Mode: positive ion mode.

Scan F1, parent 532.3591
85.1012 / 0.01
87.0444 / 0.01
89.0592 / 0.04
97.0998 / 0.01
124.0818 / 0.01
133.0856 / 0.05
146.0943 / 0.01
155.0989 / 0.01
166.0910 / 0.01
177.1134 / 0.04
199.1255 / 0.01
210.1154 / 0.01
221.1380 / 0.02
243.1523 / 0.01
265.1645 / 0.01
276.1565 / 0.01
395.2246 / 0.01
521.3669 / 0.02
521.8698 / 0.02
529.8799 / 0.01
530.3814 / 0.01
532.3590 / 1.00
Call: Low-mass fragments fit 133.0856 C6H13O3+, 89.0592 C4H9O2+, 87.0444 C4H7O2+, 85.1012 C6H13+. Possible markers: 133.0856 (polyethylene glycol unit), 89.0592 (polyethylene glycol unit). Eluted at 8.1 min.

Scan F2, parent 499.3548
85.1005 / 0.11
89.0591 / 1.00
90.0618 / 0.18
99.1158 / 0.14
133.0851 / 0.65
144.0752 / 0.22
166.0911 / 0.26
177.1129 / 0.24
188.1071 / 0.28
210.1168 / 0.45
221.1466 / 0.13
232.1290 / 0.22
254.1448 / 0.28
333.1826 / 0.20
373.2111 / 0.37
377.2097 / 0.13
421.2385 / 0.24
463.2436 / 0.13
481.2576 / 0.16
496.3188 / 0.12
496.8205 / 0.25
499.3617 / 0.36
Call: Low-mass fragments fit 89.0591 C4H9O2+, 85.1005 C6H13+. Possible markers: 89.0591 (polyethylene glycol unit). Eluted at 8.1 min.

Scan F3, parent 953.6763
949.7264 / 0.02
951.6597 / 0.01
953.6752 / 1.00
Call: Ion formula probably C48H98NaO16+. Another ion of the same compound would help confirm this. Eluted at 8.1 min.

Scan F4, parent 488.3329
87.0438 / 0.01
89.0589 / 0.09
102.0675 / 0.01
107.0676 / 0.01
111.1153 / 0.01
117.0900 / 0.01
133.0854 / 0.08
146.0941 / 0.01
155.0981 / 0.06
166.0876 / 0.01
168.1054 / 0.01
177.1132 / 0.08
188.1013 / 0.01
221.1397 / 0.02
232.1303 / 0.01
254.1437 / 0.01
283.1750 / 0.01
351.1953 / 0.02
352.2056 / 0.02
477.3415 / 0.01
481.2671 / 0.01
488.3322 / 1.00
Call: Low-mass fragments fit 89.0589 C4H9O2+, 87.0438 C4H7O2+. Possible markers: 89.0589 (polyethylene glycol unit). Eluted at 8.1 min.

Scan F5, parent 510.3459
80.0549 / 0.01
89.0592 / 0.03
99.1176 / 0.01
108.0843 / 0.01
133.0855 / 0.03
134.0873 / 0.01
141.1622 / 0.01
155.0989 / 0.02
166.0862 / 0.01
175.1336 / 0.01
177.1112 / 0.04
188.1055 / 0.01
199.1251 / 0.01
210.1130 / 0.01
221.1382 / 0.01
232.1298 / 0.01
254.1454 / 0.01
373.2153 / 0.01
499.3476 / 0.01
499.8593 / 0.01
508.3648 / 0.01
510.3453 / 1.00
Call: Ion formula probably C25H54NO5P2+. This scan alone may not settle the call. Eluted at 8.1 min.

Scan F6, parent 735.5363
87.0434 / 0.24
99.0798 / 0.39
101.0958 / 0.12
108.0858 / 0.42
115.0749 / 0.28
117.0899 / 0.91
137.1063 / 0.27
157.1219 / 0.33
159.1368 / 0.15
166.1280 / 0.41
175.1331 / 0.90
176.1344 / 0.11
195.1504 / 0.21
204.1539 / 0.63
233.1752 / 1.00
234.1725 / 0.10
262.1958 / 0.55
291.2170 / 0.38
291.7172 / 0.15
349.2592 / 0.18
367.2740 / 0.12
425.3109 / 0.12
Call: Low-mass fragments fit 157.1219 C9H17O2+, 101.0958 C6H13O+, 87.0434 C4H7O2+. Eluted at 8.1 min.

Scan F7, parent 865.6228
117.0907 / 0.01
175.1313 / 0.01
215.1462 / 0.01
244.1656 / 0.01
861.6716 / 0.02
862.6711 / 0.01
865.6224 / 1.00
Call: Ion formula probably C44H90NaO14+. Another ion of the same compound would help confirm this. Eluted at 8.2 min.

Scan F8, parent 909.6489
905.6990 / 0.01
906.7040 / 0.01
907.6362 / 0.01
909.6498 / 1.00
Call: Ion formula probably C46H94NaO15+. Another ion of the same compound would help confirm this. Eluted at 8.2 min.

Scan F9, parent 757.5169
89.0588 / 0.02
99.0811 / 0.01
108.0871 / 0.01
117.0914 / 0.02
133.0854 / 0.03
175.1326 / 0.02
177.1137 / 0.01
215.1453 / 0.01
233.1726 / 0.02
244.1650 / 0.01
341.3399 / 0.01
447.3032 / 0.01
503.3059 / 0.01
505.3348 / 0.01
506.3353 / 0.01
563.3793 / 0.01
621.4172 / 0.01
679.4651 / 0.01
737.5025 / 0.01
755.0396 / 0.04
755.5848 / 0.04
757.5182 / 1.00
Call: Low-mass fragments fit 117.0914 C6H13O2+, 89.0588 C4H9O2+. Possible markers: 89.0588 (polyethylene glycol unit). Eluted at 8.2 min.

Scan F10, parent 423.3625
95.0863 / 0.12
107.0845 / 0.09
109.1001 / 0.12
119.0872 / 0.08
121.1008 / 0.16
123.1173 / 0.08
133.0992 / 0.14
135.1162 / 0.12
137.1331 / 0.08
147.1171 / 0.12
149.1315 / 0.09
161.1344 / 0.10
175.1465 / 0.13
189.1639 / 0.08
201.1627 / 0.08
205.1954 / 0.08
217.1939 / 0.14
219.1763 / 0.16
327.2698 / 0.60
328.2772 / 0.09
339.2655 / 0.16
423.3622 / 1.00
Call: C30H47O+; most likely C30H46O as [M+H]+. No structure assigned. Eluted at 8.2 min.

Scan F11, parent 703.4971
87.0428 / 0.02
89.0604 / 0.01 [C4H9O2+]
115.0751 / 0.01 [C6H11O2+]
117.0946 / 0.01
175.1322 / 0.01 [C9H19O3+]
195.1470 / 0.01
235.1639 / 0.01
287.1862 / 0.01
349.2495 / 0.01
645.4907 / 0.10
646.4958 / 0.04
647.4897 / 0.01
700.5468 / 0.01
701.4562 / 0.01
701.5110 / 0.01
703.4969 / 1.00 [C36H72NaO11+ (precursor)]
Call: Ion formula probably C36H72NaO11+. Eluted at 8.2 min.
Candidates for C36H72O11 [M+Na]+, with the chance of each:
  CCCCCCCCCCCCCCCCCCOCCOCCOCCOCCOCCOCCOCCOCCOCC(=O)O, p=0.51
  not listed, p=0.49

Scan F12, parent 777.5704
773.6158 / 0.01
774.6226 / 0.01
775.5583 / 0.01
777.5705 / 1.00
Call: Ion formula C40H82NaO12+; adduct and structure open. Another ion of the same compound would help confirm this. Eluted at 8.2 min.

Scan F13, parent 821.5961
99.0798 / 0.01 [C6H11O+]
101.0955 / 0.01 [C6H13O+]
115.0758 / 0.01 [C6H11O2+]
117.0911 / 0.01 [C6H13O2+]
175.1318 / 0.01 [C9H19O3+]
186.1244 / 0.01
215.1433 / 0.01 [C15H19O+]
230.1516 / 0.01
233.1746 / 0.01 [C12H25O4+]
237.1563 / 0.01
244.1666 / 0.01
273.1877 / 0.01
419.2563 / 0.01
447.2952 / 0.01 [C23H43O8+]
593.3878 / 0.01 [C28H58NaO11+]
651.4291 / 0.01 [C31H64NaO12+]
679.4598 / 0.01 [C33H68NaO12+]
709.4752 / 0.01
767.5063 / 0.01
817.6470 / 0.01
819.5806 / 0.01
821.5967 / 1.00 [C42H86NaO13+ (precursor)]
Call: Ion formula probably C42H86NaO13+. Another ion of the same compound would help confirm this. Eluted at 8.2 min.

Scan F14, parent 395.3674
81.0696 / 0.07 [C6H9+]
95.0844 / 0.04 [C7H11+]
105.0705 / 0.03 [C8H9+]
107.0857 / 0.03 [C8H11+]
109.1001 / 0.03 [C8H13+]
111.1158 / 0.03 [C8H15+]
119.0842 / 0.03
123.1174 / 0.03 [C9H15+]
131.0856 / 0.05 [C10H11+]
133.1011 / 0.10 [C10H13+]
143.0852 / 0.04 [C11H11+]
145.1008 / 0.18 [C11H13+]
147.1154 / 0.09
157.1012 / 0.04 [C12H13+]
159.1167 / 0.20 [C12H15+]
173.1319 / 0.05 [C13H17+]
185.1317 / 0.02 [C14H17+]
199.1481 / 0.03 [C15H19+]
213.1644 / 0.03
241.1931 / 0.03
275.2742 / 0.03
395.3679 / 1.00 [C29H47+ (precursor)]
Call: Ion formula probably C29H47+. Eluted at 8.2 min.
Candidates, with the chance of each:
  Ikshusterol, CCC(CCC(C)C1CCC2C3C(O)C=C4CC(O)CCC4(C)C3CCC12C)C(C)C as [M+H-2H2O]+, p=0.19
  Stigmast-4-ene-3,6-diol, CCC(CCC(C)C1CCC2C3CC(O)C4=CC(O)CCC4(C)C3CCC12C)C(C)C as [M+H-2H2O]+, p=0.04
  CCC(CCC(C)C1CCC2C3C=CC4=CC=CCC4(C)C3CCC12C)C(C)C as [M+H]+, p=0.04
  not listed, p=0.73

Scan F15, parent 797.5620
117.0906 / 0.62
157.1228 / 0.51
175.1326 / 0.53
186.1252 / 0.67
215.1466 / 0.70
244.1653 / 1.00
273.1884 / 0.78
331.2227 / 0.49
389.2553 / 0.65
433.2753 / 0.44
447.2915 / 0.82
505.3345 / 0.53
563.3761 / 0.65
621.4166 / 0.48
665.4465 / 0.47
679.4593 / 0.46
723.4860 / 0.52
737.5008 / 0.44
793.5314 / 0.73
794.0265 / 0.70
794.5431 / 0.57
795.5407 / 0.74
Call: Low-mass fragments fit 157.1228 C9H17O2+, 117.0906 C6H13O2+. Eluted at 8.2 min.

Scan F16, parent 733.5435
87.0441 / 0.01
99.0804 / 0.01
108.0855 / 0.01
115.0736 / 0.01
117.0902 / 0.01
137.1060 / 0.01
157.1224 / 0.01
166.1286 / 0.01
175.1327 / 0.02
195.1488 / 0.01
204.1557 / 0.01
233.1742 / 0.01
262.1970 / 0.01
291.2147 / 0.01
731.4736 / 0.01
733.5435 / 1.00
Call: Ion formula C38H78NaO11+; adduct and structure open. Another ion of the same compound would help confirm this. Eluted at 8.3 min.

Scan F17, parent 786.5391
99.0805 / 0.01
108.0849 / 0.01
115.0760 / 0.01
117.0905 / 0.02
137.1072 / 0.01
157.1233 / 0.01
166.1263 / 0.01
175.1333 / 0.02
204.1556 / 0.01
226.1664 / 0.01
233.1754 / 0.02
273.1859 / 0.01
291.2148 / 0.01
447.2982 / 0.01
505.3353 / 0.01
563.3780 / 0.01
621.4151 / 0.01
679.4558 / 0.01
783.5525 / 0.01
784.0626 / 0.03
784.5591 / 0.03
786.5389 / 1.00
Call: Ion formula probably C46H77NO7P+. This scan alone may not settle the call. Eluted at 8.3 min.

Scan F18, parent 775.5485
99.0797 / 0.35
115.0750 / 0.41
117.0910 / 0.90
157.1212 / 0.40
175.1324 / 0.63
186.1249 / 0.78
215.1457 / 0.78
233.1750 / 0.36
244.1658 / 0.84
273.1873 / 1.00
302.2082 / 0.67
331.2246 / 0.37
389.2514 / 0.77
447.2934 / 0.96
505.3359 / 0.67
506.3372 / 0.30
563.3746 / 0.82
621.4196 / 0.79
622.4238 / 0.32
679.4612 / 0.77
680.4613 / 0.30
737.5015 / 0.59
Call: Low-mass fragments fit 117.0910 C6H13O2+, 115.0750 C6H11O2+. Eluted at 8.3 min.

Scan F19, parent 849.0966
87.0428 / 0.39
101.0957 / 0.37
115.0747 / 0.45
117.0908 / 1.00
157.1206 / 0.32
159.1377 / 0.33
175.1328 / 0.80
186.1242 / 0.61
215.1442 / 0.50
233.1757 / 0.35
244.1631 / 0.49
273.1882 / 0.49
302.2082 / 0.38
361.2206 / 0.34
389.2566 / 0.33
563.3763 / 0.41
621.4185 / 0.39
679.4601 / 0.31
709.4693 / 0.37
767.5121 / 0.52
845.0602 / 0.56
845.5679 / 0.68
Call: Low-mass fragments fit 159.1377 C9H19O2+, 117.0908 C6H13O2+, 101.0957 C6H13O+. Eluted at 8.3 min.

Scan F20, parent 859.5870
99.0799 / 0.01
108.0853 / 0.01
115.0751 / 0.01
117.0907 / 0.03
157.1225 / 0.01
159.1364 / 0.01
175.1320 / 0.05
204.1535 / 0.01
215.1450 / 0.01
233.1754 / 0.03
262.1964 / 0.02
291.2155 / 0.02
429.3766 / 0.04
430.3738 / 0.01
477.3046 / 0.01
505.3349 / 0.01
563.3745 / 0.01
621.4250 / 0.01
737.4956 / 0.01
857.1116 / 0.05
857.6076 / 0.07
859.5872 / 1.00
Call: Low-mass fragments fit 157.1225 C9H17O2+, 117.0907 C6H13O2+, 115.0751 C6H11O2+. Eluted at 8.4 min.

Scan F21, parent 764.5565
87.0437 / 0.27 [C4H7O2+]
99.0798 / 0.42 [C6H11O+]
101.0952 / 0.20 [C6H13O+]
108.0856 / 0.39
115.0746 / 0.39 [C6H11O2+]
117.0908 / 0.69 [C6H13O2+]
137.1070 / 0.42
157.1231 / 0.26
159.1362 / 0.12
166.1270 / 0.29
175.1328 / 1.00 [C9H19O3+]
195.1487 / 0.21
204.1547 / 0.58
233.1752 / 0.79 [C12H25O4+]
262.1943 / 0.39
291.2182 / 0.44 [C18H29NO2+•]
291.7206 / 0.12
320.2387 / 0.14
349.2603 / 0.15 [C21H35NO3+•]
367.2677 / 0.13
483.3537 / 0.12
761.5688 / 0.14
Call: Tentatively the lipid PC O-36:6 (C44H78NO7P, [M+H]+). This scan alone may not settle the call. Eluted at 8.4 min.

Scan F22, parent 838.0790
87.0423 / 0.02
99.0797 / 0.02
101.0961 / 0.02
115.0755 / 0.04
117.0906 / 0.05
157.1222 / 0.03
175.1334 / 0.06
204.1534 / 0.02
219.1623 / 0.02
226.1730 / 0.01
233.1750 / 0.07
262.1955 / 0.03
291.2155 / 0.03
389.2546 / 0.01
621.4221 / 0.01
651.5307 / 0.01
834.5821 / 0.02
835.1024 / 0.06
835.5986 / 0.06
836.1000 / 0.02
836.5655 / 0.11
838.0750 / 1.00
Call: Low-mass fragments fit 157.1222 C9H17O2+, 115.0755 C6H11O2+, 101.0961 C6H13O+. Eluted at 8.4 min.
